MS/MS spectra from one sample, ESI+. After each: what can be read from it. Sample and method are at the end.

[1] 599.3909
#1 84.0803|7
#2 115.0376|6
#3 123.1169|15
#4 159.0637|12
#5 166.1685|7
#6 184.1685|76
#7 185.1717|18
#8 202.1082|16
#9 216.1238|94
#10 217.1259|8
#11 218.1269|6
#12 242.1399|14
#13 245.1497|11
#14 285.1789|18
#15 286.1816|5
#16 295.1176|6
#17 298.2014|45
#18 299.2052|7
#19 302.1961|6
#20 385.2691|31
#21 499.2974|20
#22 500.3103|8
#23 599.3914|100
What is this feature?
Low-mass fragments fit 123.1169 C9H15+, 84.0803 C5H10N+. Tentative formulas, best first: C31H55N2O9+ (score 0.08, explains 85%). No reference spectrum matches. RT 154 s.

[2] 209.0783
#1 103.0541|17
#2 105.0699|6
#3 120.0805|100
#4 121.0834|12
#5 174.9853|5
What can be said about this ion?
No confident formula. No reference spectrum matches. RT 164 s.

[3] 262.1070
#1 123.0798|4
#2 137.0594|7
#3 154.0629|5
#4 156.0764|6
#5 158.0618|6
#6 159.0658|13 (C7H11O4+)
#7 170.0990|6
#8 172.0810|6
#9 180.0830|7
#10 183.0672|32 (C12H9NO+•)
#11 184.0750|11 (C12H10NO+)
#12 185.0813|4
#13 196.0770|8
#14 198.0908|100 (C13H12NO+)
#15 199.0943|16
#16 202.0844|9 (C12H12NO2+)
#17 203.0966|5
#18 226.0867|7 (C14H12NO2+)
Best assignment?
Likely formula C14H15NO4 ([M+H]+, ion C14H16NO4+). Confidence 0.82. RT 197 s.

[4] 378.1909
#1 81.0694|4 (C6H9+)
#2 93.0697|9 (C7H9+)
#3 107.0848|10 (C8H11+)
#4 121.1005|5 (C9H13+)
#5 135.1161|26 (C10H15+)
#6 138.0551|7 (C7H8NO2+)
#7 142.0496|13 (C6H8NO3+)
#8 149.1319|100 (C11H17+)
#9 150.1350|13
#10 159.1159|15 (C12H15+)
#11 166.0487|9 (C8H8NO3+)
#12 177.1266|17 (C12H17O+)
#13 184.0599|28 (C8H10NO4+)
#14 208.0593|4 (C10H10NO4+)
Best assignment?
Likely formula C20H27NO6 ([M+H]+, ion C20H28NO6+). Confidence 0.78. RT 229 s.

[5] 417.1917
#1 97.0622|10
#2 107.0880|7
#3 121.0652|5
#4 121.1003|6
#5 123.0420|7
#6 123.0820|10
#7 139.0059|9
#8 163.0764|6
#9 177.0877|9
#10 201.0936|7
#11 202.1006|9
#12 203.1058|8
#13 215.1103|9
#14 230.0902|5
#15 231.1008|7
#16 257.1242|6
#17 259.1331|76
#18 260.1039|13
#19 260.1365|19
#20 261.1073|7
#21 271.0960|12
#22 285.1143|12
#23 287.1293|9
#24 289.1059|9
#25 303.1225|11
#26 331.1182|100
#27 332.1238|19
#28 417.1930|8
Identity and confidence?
Low-mass fragments fit 121.0652 C8H9O+. No confident formula. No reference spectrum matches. RT 233 s.

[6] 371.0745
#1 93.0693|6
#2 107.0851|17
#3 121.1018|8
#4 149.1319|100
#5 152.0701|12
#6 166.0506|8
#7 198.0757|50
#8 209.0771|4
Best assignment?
Best ion formula, uncertain: C17H16NaO8+. A better scan would help confirm this. Some main peaks are unassigned, so the spectrum may be mixed. RT 241 s.

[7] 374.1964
#1 81.0691|10 (C6H9+)
#2 93.0696|11 (C7H9+)
#3 107.0850|17 (C8H11+)
#4 121.1004|6 (C9H13+)
#5 149.1320|100 (C11H17+)
#6 150.1356|11
#7 152.0703|13 (C8H10NO2+)
#8 166.0489|7 (C8H8NO3+)
#9 198.0759|46 (C9H12NO4+)
Which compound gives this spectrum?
Likely formula C21H27NO5 ([M+H]+, ion C21H28NO5+). Confidence 0.71. RT 242 s.

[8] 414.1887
#1 111.0434|1 (C6H7O2+)
#2 123.0397|1
#3 209.0777|1
#4 320.1607|6 (C19H23NNaO2+)
#5 352.1889|23 (C20H27NNaO3+)
#6 353.1901|4
#7 382.1628|1 (C20H25NNaO5+)
#8 396.1763|1 (C21H27NNaO5+)
#9 414.1887|100 (precursor)
Identity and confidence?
Best ion formula, uncertain: C21H29NNaO6+. Confidence 0.65. RT 246 s.

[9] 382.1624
#1 95.0868|6
#2 97.0642|4 (C6H9O+)
#3 99.0443|5 (C5H7O2+)
#4 102.0910|4 (C5H12NO+)
#5 121.0628|8 (C6H10NaO+)
#6 123.0397|8
#7 123.0794|18
#8 135.0539|22
#9 135.1216|4
#10 137.0573|5
#11 137.0965|8 (C9H13O+)
#12 139.0749|5 (C8H11O2+)
#13 149.0964|6 (C10H13O+)
#14 153.0661|45
#15 163.0706|6
#16 177.0882|4 (C9H14NaO2+)
#17 209.0727|4
#18 209.1282|12
#19 238.1214|4
#20 255.1255|4
#21 292.1270|6 (C14H21NaO5+•)
#22 309.1749|4
#23 320.1629|16 (C19H23NNaO2+)
#24 321.1632|11
#25 324.1577|5
#26 336.1963|5
#27 380.2199|11
#28 382.1629|100 (precursor)
Annotation?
Likely formula C20H25NO5 ([M+Na]+, ion C20H25NNaO5+). This ion alone may not settle the call. Confidence 0.77. RT 269 s.

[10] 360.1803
#1 79.0542|8 (C6H7+)
#2 93.0700|24 (C7H9+)
#3 96.0452|9 (C5H6NO+)
#4 105.0692|7 (C8H9+)
#5 107.0858|16 (C8H11+)
#6 133.0982|6
#7 135.1164|100 (C10H15+)
#8 136.1209|8
#9 138.0560|7
#10 147.1153|8 (C11H15+)
#11 149.1321|24 (C11H17+)
#12 150.0531|10
#13 159.1163|17 (C12H15+)
#14 166.0506|18 (C8H8NO3+)
#15 175.1110|18 (C12H15O+)
#16 177.1278|15 (C12H17O+)
#17 180.0665|9
#18 192.0293|12 (C9H6NO4+)
#19 194.0452|16 (C9H8NO4+)
#20 210.0393|87 (C9H8NO5+)
#21 211.0411|9
#22 212.0536|7 (C9H10NO5+)
#23 228.0509|30
#24 296.1652|9 (C19H22NO2+)
#25 313.1113|8
#26 324.1596|14 (C20H22NO3+)
#27 342.1712|18 (C20H24NO4+)
#28 360.1827|9 (precursor)
What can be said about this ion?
Likely formula C20H25NO5 ([M+H]+, ion C20H26NO5+). Confidence 0.83. RT 270 s.
Structure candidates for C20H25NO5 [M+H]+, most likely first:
- CC1C=CC2CCCCC2C1C(=O)C1C(=O)N2CCC3C(=O)OC1C32O, p=35%
- CC1C=CC2CCCCC2C1C(=O)C1=CC2(O)C(C(=O)O)CCN2C1=O, p=8%
- not listed, p=57%

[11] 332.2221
#1 79.0541|8 (C6H7+)
#2 81.0703|10 (C6H9+)
#3 91.0554|11
#4 93.0702|21 (C7H9+)
#5 95.0815|8
#6 100.0745|8 (C5H10NO+)
#7 107.0838|16
#8 126.0891|10
#9 131.0832|10
#10 135.1163|57 (C10H15+)
#11 136.0751|16 (C8H10NO+)
#12 136.1183|8
#13 139.0745|9 (C8H11O2+)
#14 149.1322|37 (C11H17+)
#15 154.0846|100
#16 155.0874|10
#17 159.1169|33 (C12H15+)
#18 177.1269|10 (C12H17O+)
#19 182.0806|32 (C9H12NO3+)
#20 198.1131|27 (C10H16NO3+)
#21 199.1154|7
#22 200.0931|13
#23 210.1124|16 (C11H16NO3+)
#24 224.1326|7
#25 234.1526|10
#26 314.2115|60 (C20H28NO2+)
#27 315.2140|8
#28 332.2235|11 (precursor)
What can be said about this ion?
The ion is C20H30NO3+. Confidence 1.00. RT 271 s.

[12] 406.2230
#1 81.0700|5 (C6H9+)
#2 93.0685|7 (C7H9+)
#3 107.0857|5 (C8H11+)
#4 121.1008|4 (C9H13+)
#5 135.1166|8 (C10H15+)
#6 149.1319|100 (C11H17+)
#7 150.1352|14
#8 152.0720|4
#9 156.0640|10 (C7H10NO3+)
#10 177.1263|8 (C12H17O+)
#11 180.0650|5 (C9H10NO3+)
#12 212.0913|28 (C10H14NO4+)
#13 388.2100|5 (C22H30NO5+)
Annotation?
Best ion formula, uncertain: C22H32NO6+. Confidence 0.56. RT 279 s.

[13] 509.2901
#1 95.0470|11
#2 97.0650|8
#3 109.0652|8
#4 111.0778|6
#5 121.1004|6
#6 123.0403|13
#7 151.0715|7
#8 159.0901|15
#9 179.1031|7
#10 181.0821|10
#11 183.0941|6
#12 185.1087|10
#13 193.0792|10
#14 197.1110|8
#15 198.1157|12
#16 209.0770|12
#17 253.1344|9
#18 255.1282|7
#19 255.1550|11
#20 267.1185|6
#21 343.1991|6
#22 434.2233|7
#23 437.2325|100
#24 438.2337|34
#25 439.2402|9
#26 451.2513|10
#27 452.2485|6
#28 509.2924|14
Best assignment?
Low-mass fragments fit 121.1004 C9H13+, 109.0652 C7H9O+. No confident formula. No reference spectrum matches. RT 279 s.

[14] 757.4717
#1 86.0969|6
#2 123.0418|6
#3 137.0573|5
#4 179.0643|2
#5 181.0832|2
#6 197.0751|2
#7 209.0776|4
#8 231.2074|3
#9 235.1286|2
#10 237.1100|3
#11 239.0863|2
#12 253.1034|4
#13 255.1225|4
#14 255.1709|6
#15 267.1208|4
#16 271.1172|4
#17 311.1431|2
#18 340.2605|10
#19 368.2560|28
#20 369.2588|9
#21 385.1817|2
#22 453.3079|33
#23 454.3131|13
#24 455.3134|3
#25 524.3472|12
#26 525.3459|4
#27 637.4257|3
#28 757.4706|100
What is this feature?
Low-mass fragments fit 86.0969 C5H12N+. Possible markers: 86.0969 (leucine or isoleucine immonium). No confident formula. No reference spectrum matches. RT 308 s.

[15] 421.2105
#1 99.0447|3 (C5H7O2+)
#2 106.0648|12 (C7H8N+)
#3 113.0592|3 (C6H9O2+)
#4 121.0995|4
#5 123.0422|5
#6 123.0797|4
#7 123.1178|4
#8 132.0416|4 (C6H7NNaO+)
#9 150.0547|34 (C8H8NO2+)
#10 151.0575|20
#11 152.0606|4
#12 161.0940|4 (C9H14NaO+)
#13 163.1094|3 (C9H16NaO+)
#14 205.1190|3
#15 207.1026|3 (C12H15O3+)
#16 209.0787|4
#17 221.1150|3
#18 237.1096|2
#19 277.1422|3
#20 279.1671|3 (C13H24N2NaO3+)
#21 361.1636|3
#22 419.2906|5
#23 421.2106|100 (precursor)
What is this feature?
Likely formula C23H30N2O4 ([M+Na]+, ion C23H30N2NaO4+). Class: Benzene and substituted derivatives. This ion alone may not settle the call. Confidence 0.87. RT 323 s.

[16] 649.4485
#1 97.0617|9
#2 123.0409|12
#3 123.0810|10
#4 125.0594|17 (C7H9O2+)
#5 137.0569|21
#6 179.0695|9 (C10H11O3+)
#7 181.0812|18
#8 195.0999|9
#9 207.1011|12 (C12H15O3+)
#10 209.0796|14
#11 235.1278|10 (C9H19N2O5+)
#12 263.1233|8 (C10H19N2O6+)
#13 279.1208|9
#14 293.1404|8
#15 295.1532|9
#16 311.1431|9 (C23H19O+)
#17 313.1621|9
#18 329.1580|20
#19 333.2054|13
#20 336.1962|19 (C22H26NO2+)
#21 341.1490|12 (C19H21N2O4+)
#22 349.2004|9
#23 361.2700|32 (C18H37N2O5+)
#24 369.1886|9 (C19H29O7+)
#25 646.3148|11
#26 647.3251|15
#27 647.4323|10
#28 649.4490|100 (precursor)
Annotation?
Best ion formula, uncertain: C35H61N4O7+. This ion alone may not settle the call. Confidence 0.52. RT 335 s.

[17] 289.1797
#1 83.0484|30 (C5H7O+)
#2 91.0526|19
#3 107.0486|15 (C7H7O+)
#4 111.0430|9 (C6H7O2+)
#5 117.0697|8 (C9H9+)
#6 123.0815|9
#7 125.0586|7 (C7H9O2+)
#8 129.0703|12 (C10H9+)
#9 131.0842|18 (C10H11+)
#10 133.0657|8 (C9H9O+)
#11 135.0775|9
#12 139.0387|100 (C7H7O3+)
#13 140.0424|10
#14 143.0840|12 (C11H11+)
#15 144.0551|8
#16 145.0636|12 (C10H9O+)
#17 147.0801|7 (C10H11O+)
#18 151.0764|7
#19 153.0685|8 (C12H9+)
#20 154.0614|7
#21 155.0820|10
#22 160.0844|7
#23 167.0679|14
#24 173.0959|13 (C12H13O+)
#25 191.0673|11
#26 231.0976|10
#27 232.1091|7
#28 289.1792|31 (precursor)
Which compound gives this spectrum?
Likely formula C18H24O3 ([M+H]+, ion C18H25O3+). Confidence 0.83. RT 336 s.
Structure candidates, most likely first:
- CCCCCC=CC=CC=Cc1cc(OC)c(C)c(=O)o1 as [M+H]+ (in silico), p=19%
- CC=CC=CCCCCC(O)Cc1cc(OC)c(C)c(=O)o1 as [M+H-H2O]+, p=8%
- not listed, p=73%

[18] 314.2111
#1 79.0542|7 (C6H7+)
#2 81.0680|8
#3 91.0529|9 (C7H7+)
#4 93.0692|25 (C7H9+)
#5 95.0832|7
#6 97.0653|9 (C6H9O+)
#7 107.0846|34 (C8H11+)
#8 108.0871|11
#9 111.0799|7 (C7H11O+)
#10 121.0649|8 (C8H9O+)
#11 121.0979|9
#12 122.0229|9 (C6H4NO2+)
#13 123.0812|7
#14 135.1169|54 (C10H15+)
#15 136.0357|6
#16 136.0736|20
#17 137.0940|8
#18 138.0905|38 (C8H12NO+)
#19 149.1331|27 (C11H17+)
#20 152.1066|7 (C9H14NO+)
#21 159.1153|7 (C12H15+)
#22 164.0704|100 (C9H10NO2+)
#23 165.0731|7
#24 166.0850|7 (C9H12NO2+)
#25 177.1291|7
#26 180.1016|10 (C10H14NO2+)
#27 181.0801|7
#28 314.2085|17 (precursor)
Which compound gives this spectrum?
Likely formula C20H27NO2 ([M+H]+, ion C20H28NO2+). Confidence 0.79. RT 336 s.

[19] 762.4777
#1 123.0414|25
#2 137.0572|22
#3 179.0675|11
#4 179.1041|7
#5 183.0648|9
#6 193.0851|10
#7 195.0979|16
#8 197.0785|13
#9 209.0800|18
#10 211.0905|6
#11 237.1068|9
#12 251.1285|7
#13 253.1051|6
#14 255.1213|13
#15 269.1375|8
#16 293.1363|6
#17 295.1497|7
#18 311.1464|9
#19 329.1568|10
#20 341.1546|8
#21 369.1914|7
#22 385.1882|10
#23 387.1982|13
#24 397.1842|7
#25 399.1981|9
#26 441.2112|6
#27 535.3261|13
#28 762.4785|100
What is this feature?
No confident formula. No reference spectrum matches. RT 386 s.

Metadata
Species: Malassezia restricta
MS platform: impact HD
Preparation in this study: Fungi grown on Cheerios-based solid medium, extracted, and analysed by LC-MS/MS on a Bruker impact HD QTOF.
Material: fungal culture extract
Medium: Cheerios-based medium
Study: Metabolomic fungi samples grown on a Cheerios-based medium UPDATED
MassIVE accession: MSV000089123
